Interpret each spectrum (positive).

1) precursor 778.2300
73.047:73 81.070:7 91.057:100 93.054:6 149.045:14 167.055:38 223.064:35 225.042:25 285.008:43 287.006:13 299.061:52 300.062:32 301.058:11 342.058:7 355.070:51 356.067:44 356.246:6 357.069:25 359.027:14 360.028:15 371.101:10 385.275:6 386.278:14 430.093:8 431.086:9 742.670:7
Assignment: Reads as siloxane background ion. (p = 0.95). Eluted at 9.6 min.

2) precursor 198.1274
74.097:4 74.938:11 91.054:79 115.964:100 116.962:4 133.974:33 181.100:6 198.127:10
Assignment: Ion formula C14H16N+; adduct and structure open. Some main peaks are unassigned, so the spectrum may be mixed. Eluted at 11.8 min.

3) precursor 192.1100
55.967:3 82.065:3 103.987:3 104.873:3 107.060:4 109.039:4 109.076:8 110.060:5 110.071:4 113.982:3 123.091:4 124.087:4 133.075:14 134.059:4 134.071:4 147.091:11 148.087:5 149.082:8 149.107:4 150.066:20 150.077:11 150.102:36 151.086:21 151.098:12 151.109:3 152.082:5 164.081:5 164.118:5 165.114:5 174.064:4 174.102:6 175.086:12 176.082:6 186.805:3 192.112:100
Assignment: Low-mass fragments fit 151.098 C7H11N4+, 150.102 C8H12N3+, 149.082 C7H9N4+, 148.087 C8H10N3+, 134.071 C7H8N3+, 124.087 C6H10N3+, 123.091 C7H11N2+, 110.071 C5H8N3+, 110.060 C6H8NO+, 109.076 C6H9N2+, 82.065 C5H8N+. Eluted at 11.7 min.

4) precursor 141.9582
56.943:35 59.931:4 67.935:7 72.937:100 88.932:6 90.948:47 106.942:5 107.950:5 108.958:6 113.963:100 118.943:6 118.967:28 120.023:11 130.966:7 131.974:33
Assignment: Reads as inorganic or metal-containing ion. (p = 0.80). Eluted at 12.2 min.

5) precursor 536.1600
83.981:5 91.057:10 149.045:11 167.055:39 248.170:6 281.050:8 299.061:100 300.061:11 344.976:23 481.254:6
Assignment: Reads as siloxane background ion. (p = 0.95). Eluted at 10.0 min.

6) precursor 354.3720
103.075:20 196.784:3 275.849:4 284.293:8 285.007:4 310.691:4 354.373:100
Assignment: Ion formula C23H48NO+; adduct and structure open. This scan alone may not settle the call. Eluted at 9.3 min.

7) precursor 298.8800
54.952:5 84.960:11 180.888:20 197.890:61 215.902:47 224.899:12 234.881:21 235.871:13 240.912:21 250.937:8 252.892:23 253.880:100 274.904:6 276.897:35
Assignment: Reads as inorganic or metal-containing ion. (p = 0.80). Eluted at 12.1 min.

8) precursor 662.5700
57.070:30[C4H9+] 62.030:4 67.054:8[C5H7+] 69.070:6[C5H9+] 71.086:22[C5H11+] 81.070:19[C6H9+] 83.086:8[C6H11+] 85.101:5[C6H13+] 91.054:8[C7H7+] 95.085:25[C7H11+] 97.101:4[C7H13+] 105.070:19[C8H9+] 109.101:6[C8H13+] 119.085:11[C9H11+] 121.101:7[C9H13+] 133.101:21[C10H13+] 175.149:5 187.149:5 203.179:20[C15H23+] 269.225:17[C20H29+] 287.237:21[C20H31O+] 296.094:4 341.305:100[C21H41O3+] 342.307:6 361.275:6[C23H37O3+] 529.131:5
Assignment: Tentative composition C41H76NO5+. Eluted at 11.3 min.

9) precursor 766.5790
110.861:3 139.130:3 203.052:7[C6H12NaO6+] 315.676:3 484.324:23 578.429:3 766.580:100[C42H81NNaO9+ (precursor)]
Assignment: C42H81NNaO9+; most likely C42H81NO9 as [M+Na]+. No structure assigned. (p = 0.72). Eluted at 9.9 min.

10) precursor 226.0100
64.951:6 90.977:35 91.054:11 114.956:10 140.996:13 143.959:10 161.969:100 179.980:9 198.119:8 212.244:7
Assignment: Reads as inorganic or metal-containing ion. (p = 0.80). Eluted at 10.0 min.

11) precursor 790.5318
57.070:5[C4H9+] 71.086:6[C5H11+] 81.070:6[C6H9+] 85.101:4[C6H13+] 86.096:11[C5H12N+] 91.054:6[C7H7+] 95.085:10[C7H11+] 109.101:5[C8H13+] 120.966:100 164.008:86[C2H8NNaO4P+] 184.073:86 341.304:4[C21H41O3+] 649.518:15
Assignment: Tentative composition C43H78NNaO8P+. Class: Glycerophospholipids. (p = 0.58). Eluted at 9.2 min.

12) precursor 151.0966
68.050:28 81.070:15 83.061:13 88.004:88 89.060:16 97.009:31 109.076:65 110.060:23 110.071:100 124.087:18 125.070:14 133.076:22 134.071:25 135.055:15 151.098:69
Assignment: Tentative composition C6H15O4+. This scan alone may not settle the call. Eluted at 9.5 min.

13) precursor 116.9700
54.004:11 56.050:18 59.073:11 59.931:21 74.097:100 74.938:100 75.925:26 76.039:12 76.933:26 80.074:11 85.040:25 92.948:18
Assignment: Not annotated. Eluted at 11.2 min.

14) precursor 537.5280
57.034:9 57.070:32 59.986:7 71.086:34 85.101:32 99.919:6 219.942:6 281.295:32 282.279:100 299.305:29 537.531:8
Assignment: Low-mass fragments fit 85.101 C6H13+, 71.086 C5H11+, 57.070 C4H9+, 57.034 C3H5O+. Eluted at 10.9 min.

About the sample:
Source: Mus musculus
MS platform: Q Exactive
Preparation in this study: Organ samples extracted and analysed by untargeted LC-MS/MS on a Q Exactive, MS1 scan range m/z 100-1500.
Sex: female
Material: brain
Study: ABX 3D Mouse Plates 22-28
Tags: 3DMouse
